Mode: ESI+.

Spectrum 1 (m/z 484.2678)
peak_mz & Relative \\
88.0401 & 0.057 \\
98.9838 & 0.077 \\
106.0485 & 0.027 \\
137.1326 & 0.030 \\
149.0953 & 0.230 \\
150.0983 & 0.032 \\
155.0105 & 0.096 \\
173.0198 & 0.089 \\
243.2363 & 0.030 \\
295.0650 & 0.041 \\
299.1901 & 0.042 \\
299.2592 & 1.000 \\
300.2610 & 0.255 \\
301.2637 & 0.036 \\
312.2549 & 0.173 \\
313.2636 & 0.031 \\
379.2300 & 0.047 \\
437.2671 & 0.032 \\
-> Composition C21H43NO9P+; not identified further. This scan alone may not settle the call. It comes off at 6.0 min.

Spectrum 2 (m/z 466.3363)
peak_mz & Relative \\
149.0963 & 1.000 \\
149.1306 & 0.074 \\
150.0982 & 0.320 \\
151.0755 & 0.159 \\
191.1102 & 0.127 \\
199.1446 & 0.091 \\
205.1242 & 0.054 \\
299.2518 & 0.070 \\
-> Tentative composition C27H48NO3S+. Class: Steroids and steroid derivatives. This scan alone may not settle the call. (p = 0.89). It comes off at 6.2 min.
Peak assignments: m/z 191.1102 C9H19O2S+; m/z 151.0755 C9H11O2+; m/z 149.0963 C10H13O+

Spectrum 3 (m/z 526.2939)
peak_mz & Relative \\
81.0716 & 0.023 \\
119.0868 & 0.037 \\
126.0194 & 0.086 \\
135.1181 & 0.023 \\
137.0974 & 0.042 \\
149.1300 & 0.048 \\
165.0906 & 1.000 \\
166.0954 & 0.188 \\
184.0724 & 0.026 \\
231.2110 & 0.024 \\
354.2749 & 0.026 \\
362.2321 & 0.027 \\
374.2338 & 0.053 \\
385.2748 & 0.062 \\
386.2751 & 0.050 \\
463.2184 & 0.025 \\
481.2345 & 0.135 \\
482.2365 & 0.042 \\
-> Tentative composition C27H45NO7P+. Class: Glycerophospholipids. This scan alone may not settle the call. (p = 0.87). It comes off at 6.3 min.
Peak assignments: m/z 481.2345 C25H38O7P+ loss of C2H7N; m/z 385.2748 C25H37O3+ loss of C2H8NO4P; m/z 374.2338 C22H32NO4+ loss of C5H13O3P; m/z 165.0906 C10H13O2+; m/z 126.0194 C5H4NO3+

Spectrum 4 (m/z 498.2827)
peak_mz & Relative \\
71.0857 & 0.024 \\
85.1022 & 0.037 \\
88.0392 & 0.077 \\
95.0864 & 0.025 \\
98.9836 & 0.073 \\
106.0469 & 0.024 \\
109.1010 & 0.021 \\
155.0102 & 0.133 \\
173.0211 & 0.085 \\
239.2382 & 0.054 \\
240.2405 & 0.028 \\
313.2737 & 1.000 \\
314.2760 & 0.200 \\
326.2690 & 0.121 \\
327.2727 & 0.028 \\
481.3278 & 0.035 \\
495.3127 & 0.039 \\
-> Probably LPS 16:0, C22H44NO9P, as [M+H]+. (p = 0.76). It comes off at 6.3 min.
Peak assignments: m/z 326.2690 C19H36NO3+ loss of C3H9O6P; m/z 313.2737 C19H37O3+ loss of C3H8NO6P; m/z 173.0211 C3H10O6P+; m/z 155.0102 C3H8O5P+; m/z 98.9836 H4O4P+; m/z 88.0392 C3H6NO2+

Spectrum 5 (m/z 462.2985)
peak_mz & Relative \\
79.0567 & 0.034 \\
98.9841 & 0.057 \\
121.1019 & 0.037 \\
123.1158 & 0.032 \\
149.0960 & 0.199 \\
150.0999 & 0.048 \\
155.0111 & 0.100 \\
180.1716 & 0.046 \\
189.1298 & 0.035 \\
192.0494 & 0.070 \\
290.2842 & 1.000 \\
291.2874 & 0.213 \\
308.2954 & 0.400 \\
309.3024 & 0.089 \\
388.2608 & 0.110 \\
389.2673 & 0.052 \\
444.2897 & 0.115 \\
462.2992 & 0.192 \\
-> Probably LPE O-18:3, C23H44NO6P, as [M+H]+. (p = 0.87). It comes off at 6.4 min.
Peak assignments: m/z 462.2992 C23H45NO6P+ (precursor); m/z 388.2608 C20H39NO4P+ loss of C3H6O2; m/z 308.2954 C20H38NO+ loss of C3H7O5P; m/z 290.2842 C20H36N+ loss of C3H9O6P; m/z 155.0111 C3H8O5P+; m/z 149.0960 C10H13O+; m/z 98.9841 H4O4P+

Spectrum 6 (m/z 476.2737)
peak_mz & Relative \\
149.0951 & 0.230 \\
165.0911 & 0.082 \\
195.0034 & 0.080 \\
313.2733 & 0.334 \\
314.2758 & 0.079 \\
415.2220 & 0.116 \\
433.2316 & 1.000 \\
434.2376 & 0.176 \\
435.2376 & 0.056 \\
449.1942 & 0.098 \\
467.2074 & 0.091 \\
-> Probably LPE 16:0, C21H44NO7P, as [M+Na]+. (p = 0.88). It comes off at 6.5 min.
Peak assignments: m/z 433.2316 C19H39NaO7P+ loss of C2H5N; m/z 415.2220 C19H37NaO6P+ loss of C2H7NO; m/z 313.2733 C19H37O3+ loss of C2H7NNaO4P; m/z 195.0034 C3H9NaO6P+; m/z 165.0911 C10H13O2+; m/z 149.0951 C10H13O+

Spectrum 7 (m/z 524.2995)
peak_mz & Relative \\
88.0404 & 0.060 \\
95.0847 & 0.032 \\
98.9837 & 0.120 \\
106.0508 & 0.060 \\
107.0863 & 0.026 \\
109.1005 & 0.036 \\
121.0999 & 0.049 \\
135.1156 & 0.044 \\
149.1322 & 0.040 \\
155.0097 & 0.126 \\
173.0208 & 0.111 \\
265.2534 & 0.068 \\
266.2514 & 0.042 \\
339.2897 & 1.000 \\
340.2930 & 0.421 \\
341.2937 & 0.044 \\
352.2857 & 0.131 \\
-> A weak lead: LPS 18:1, C24H46NO9P, [M+H]+. (p = 0.66). It comes off at 6.5 min.
Peak assignments: m/z 352.2857 C21H38NO3+ loss of C3H9O6P; m/z 339.2897 C21H39O3+ loss of C3H8NO6P; m/z 265.2534 C18H33O+; m/z 173.0208 C3H10O6P+; m/z 155.0097 C3H8O5P+; m/z 98.9837 H4O4P+

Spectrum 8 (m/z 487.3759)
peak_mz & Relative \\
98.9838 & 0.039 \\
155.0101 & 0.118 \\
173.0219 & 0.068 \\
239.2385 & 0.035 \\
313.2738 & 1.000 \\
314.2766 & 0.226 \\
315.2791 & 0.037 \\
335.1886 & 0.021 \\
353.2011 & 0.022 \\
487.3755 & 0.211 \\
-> Ion C29H52NaO4+, likely [M+Na]+ of C29H52O4; structure open. This ion alone may not settle the call. (p = 0.72). It comes off at 6.6 min.
Peak assignments: m/z 487.3755 C29H52NaO4+ (precursor); m/z 313.2738 C19H37O3+ loss of C10H15NaO

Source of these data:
Organism: Mus musculus
Instrument: impact
Preparation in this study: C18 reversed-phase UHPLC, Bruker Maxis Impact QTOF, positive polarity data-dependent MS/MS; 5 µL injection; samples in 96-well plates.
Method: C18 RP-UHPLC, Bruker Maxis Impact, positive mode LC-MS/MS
